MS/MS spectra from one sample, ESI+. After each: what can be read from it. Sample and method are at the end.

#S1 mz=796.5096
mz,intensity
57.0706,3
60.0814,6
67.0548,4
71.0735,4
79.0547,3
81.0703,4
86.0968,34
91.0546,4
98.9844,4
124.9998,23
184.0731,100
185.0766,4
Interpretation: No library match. No formula scored well. By mass alone: 86.0968 C5H12N+, 60.0814 C3H10N+. RT 3.4 min.

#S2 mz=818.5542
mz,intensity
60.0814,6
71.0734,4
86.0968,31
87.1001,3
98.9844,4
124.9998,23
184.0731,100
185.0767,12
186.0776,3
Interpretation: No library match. No formula scored well. By mass alone: 86.0968 C5H12N+, 60.0814 C3H10N+. RT 3.4 min.

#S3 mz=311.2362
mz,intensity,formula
55.0549,10,C4H7+
57.0705,14,C4H9+
67.0548,12,C5H7+
69.0703,11,C5H9+
71.0860,8,C5H11+
81.0703,16,C6H9+
83.0859,9,C6H11+
95.0858,12,C7H11+
129.0698,8,C10H9+
131.0854,12,C10H11+
159.0803,12,C11H11O+
171.1166,7,C13H15+
293.2260,25,C22H29+
311.2360,100,C22H31O+ (precursor)
Interpretation: Best ion formula, uncertain: C22H31O+. Estimated probability 0.89. RT 3.5 min.

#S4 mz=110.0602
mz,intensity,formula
55.0549,6,C4H7+
65.0392,5,C5H5+
67.0548,9,C5H7+
68.0501,9,C4H6N+
69.0453,10,
70.0657,6,
80.0500,3,C5H6N+
82.0656,13,C5H8N+
83.0496,7,C5H7O+
83.0608,8,
88.0046,16,
89.0023,4,
97.0098,10,
110.0602,100,C6H8NO+ (precursor)
Interpretation: Best ion formula, uncertain: C6H8NO+. Estimated probability 0.82. RT 3.5 min.

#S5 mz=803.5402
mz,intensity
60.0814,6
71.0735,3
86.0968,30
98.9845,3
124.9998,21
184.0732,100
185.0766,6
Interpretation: Probably PC 38:8, C46H76NO8P, as [M+H]+. The selected precursor is its M+1 isotope peak. Estimated probability 0.73. RT 3.6 min.

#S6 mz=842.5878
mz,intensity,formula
60.0814,5,C3H10N+
71.0735,3,
86.0968,29,C5H12N+
98.9844,3,
124.9998,20,C2H6O4P+
184.0731,100,C5H15NO4P+
185.0766,6,
Interpretation: Tentatively the lipid PC 38:4;O2 (C46H84NO10P, [M+H]+). Estimated probability 0.69. RT 3.7 min.

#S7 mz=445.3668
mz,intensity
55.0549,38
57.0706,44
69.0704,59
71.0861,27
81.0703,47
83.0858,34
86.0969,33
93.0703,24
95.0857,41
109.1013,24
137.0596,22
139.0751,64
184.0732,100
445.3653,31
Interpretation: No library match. No formula scored well. By mass alone: 109.1013 C8H13+, 95.0857 C7H11+, 93.0703 C7H9+, 86.0969 C5H12N+, 83.0858 C6H11+, 81.0703 C6H9+, 71.0861 C5H11+, 69.0704 C5H9+, 57.0706 C4H9+, 55.0549 C4H7+. RT 3.7 min.

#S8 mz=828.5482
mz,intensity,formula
60.0814,5,C3H10N+
67.0549,6,C5H7+
71.0735,10,
81.0703,5,C6H9+
86.0968,64,C5H12N+
91.0546,7,C7H7+
124.9998,21,
146.9816,27,C2H5NaO4P+
184.0732,100,
645.4836,21,
646.4880,7,
769.4765,12,C43H71NaO8P+
770.4791,5,
828.5504,6,C46H80NNaO8P+ (precursor)
Interpretation: Best ion formula, uncertain: C46H80NNaO8P+. Estimated probability 0.85. RT 3.8 min.

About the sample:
Sample origin: Mus musculus
Acquired on: Q Exactive Plus
Time: 17 days after infection
Health: acute Chagas disease
Material: liver
Treatment: infected, vehicle (water)
Method: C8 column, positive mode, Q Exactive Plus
Strain: C3H/HeJ
Data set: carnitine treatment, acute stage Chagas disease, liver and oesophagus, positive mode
